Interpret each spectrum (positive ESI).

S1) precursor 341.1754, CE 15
over 50%:
341.175 [precursor]
5 to 20%:
323.165 [C21H23O3+ (loss of H2O)]
up to 5%:
80.948,133.086,295.170 [C20H23O2+ (loss of CH2O2)],323.241,323.277
Call: Best ion formula, uncertain: C21H25O4+.
Ranked candidates for C21H24O4 [M+H]+: CC12CC(=O)C3C(CCC4=CC(=O)CCC43C)C1CC1OC(=O)C=C12, p=0.16 | other, p=0.84

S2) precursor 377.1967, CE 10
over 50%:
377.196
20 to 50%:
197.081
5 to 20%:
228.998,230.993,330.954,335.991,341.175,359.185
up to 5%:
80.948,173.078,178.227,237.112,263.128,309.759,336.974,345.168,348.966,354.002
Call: C21H29O6+; most likely C21H28O6 as [M+H]+. No structure assigned.

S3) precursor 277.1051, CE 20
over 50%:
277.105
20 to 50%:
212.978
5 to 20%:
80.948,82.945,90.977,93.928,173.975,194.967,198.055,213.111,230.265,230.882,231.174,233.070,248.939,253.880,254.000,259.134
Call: Best ion formula, uncertain: C10H22KO6+. Another ion of the same compound would help confirm this.

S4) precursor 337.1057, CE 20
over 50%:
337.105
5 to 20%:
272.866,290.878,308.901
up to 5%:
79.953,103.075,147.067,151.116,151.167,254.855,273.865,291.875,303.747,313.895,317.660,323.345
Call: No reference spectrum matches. Formula: undetermined. Small ions: 147.067 C7H7N4+, 103.075 C5H11O2+.

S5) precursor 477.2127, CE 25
over 50%:
220.972 [C4H6NaO7S+]
20 to 50%:
202.962 [C4H4NaO6S+],331.082 [C12H20NaO7S+]
5 to 20%:
151.109 [C8H16NaO+],169.119 [C8H18NaO2+],251.125 [C12H20NaO4+],302.175,313.071,396.078,441.191
up to 5%:
69.069 [C5H9+],349.093 [C12H22NaO8S+]
Call: C20H38NaO9S+; most likely C20H38O9S as [M+Na]+. No structure assigned.

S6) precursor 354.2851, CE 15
over 50%:
103.075 [C5H11O2+]
5 to 20%:
354.285 [precursor]
Call: Best ion formula, uncertain: C17H40NO6+. Class: Organooxygen compounds.
Ranked candidates for C17H36O6 [M+NH4]+: CCCCOCCOCCOCOCCOCCOCCCC, p=0.50 | other, p=0.50

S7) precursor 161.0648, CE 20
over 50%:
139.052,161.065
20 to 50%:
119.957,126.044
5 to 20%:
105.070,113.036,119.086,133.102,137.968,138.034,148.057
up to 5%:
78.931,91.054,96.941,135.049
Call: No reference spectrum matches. Formula: undetermined.

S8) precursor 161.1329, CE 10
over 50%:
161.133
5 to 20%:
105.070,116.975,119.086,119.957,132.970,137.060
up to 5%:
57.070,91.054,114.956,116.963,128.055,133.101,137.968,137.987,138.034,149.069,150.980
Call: Best ion formula, uncertain: C12H17+. May be an in-source fragment.

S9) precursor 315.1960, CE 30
over 50%:
187.112 [C13H15O+]
20 to 50%:
315.196 [precursor]
5 to 20%:
84.960,194.911,195.909,199.112 [C14H15O+],205.894,206.911,213.128 [C15H17O+],223.904,224.922,227.143 [C16H19O+ (loss of C4H8O2)],241.915,250.901,251.899,269.190 [C19H25O+ (loss of CH2O2)],269.910
up to 5%:
212.922
Call: [M+H]+ of C20H26O3; probably CC(C)c1ccc2c(c1)C(=O)CC1C(C)(C(=O)O)CCCC21C or a near isomer. Class: Prenol lipids.
Ranked candidates for C20H26O3 [M+H]+: CC(C)c1ccc2c(c1)C(=O)CC1C(C)(C(=O)O)CCCC21C, p=0.14 | CC(C)c1ccc2c(c1)C(=O)CC1C(C)(OC=O)CCCC21C, p=0.04 | C=CCOc1ccc2c(c1)C1(C)CCCC(C)(C(=O)O)C1CC2, p=0.03 | other, p=0.79

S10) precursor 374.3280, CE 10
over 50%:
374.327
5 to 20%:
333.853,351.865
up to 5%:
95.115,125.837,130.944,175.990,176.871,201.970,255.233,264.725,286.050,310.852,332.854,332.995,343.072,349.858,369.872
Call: Best ion formula, uncertain: C21H44NO4+. A better scan would help confirm this.

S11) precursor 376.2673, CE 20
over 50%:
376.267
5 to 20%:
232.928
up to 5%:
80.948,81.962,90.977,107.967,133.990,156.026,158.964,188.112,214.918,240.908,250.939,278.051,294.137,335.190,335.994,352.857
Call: Best ion formula, uncertain: C17H39NNaO6+. Another ion of the same compound would help confirm this.

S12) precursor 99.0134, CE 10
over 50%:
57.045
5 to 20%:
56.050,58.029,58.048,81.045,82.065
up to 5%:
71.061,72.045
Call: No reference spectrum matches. Formula: undetermined.

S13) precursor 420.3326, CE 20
over 50%:
195.123 [C8H19O5+]
20 to 50%:
135.117 [C10H15+]
5 to 20%:
71.086 [C5H11+],80.948,89.060,133.086,149.024,151.096 [C6H15O4+],153.127 [C10H17O+],191.180 [C14H23+],379.037,379.063,380.025,380.127,397.004,397.046,397.075,400.063
Call: Best ion formula, uncertain: C22H46NO6+.

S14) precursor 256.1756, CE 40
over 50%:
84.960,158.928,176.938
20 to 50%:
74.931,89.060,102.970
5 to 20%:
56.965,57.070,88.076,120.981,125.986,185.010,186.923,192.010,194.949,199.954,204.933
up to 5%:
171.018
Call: Best ion formula, uncertain: C10H26NO6+. The call may need more than this one scan. Much of the strong signal is not assigned to this ion.

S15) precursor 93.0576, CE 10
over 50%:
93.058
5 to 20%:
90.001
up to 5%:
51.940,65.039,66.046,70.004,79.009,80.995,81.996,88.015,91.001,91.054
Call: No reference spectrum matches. Formula: undetermined. Neutral losses: HCN to 66.046. Small ions: 65.039 C5H5+.

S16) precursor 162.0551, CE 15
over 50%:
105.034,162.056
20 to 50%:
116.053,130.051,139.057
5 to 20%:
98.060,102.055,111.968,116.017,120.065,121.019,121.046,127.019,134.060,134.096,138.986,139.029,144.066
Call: The ion is C9H8NO2+.

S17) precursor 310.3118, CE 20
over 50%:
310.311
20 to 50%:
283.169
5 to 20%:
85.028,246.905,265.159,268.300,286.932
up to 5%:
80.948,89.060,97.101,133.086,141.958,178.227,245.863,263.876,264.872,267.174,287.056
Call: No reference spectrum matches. Formula: undetermined. Small ions: 97.101 C7H13+, 89.060 C4H9O2+, 85.028 C4H5O2+.

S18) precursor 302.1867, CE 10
over 50%:
302.186 [precursor]
20 to 50%:
114.066 [C4H8N3O+]
up to 5%:
161.133 [C12H17+],257.031,261.098
Call: Best ion formula, uncertain: C17H24N3O2+.

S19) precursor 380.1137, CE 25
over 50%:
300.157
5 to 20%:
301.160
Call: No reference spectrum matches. Formula: undetermined. Neutral losses: SO3 to 300.157.

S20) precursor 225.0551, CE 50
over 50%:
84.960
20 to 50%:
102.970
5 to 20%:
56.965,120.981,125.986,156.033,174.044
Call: Probably not a sample metabolite as such: calcium adduct ion, CaC8H13N2O3+.

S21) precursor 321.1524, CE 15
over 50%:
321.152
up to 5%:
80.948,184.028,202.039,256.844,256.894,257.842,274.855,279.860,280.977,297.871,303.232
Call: The ion is C12H26NaO8+. A better scan would help confirm this.

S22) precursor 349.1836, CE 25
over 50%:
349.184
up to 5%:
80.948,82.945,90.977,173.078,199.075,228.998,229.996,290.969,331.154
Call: The ion is C14H30NaO8+. Another ion of the same compound would help confirm this.

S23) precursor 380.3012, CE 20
over 50%:
103.076 [C5H11O2+]
20 to 50%:
333.967
5 to 20%:
59.049 [C3H7O+],80.948,90.977,107.967,122.058,136.048,173.079,184.028,228.998,230.993,248.999,321.978,322.925,335.013,340.935,351.977
Call: Best ion formula, uncertain: C19H42NO6+.

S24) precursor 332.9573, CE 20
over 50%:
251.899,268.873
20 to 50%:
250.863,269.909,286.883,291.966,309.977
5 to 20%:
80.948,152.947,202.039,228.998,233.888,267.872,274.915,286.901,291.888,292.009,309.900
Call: Reads as inorganic or metal-containing ion.

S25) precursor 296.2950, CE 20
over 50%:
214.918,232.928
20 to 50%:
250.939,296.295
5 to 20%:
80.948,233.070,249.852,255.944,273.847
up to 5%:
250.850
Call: Best ion formula, uncertain: C19H38NO+. The call may need more than this one scan. Much of the strong signal is not assigned to this ion.

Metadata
Species named by the depositors: Homo sapiens
Study: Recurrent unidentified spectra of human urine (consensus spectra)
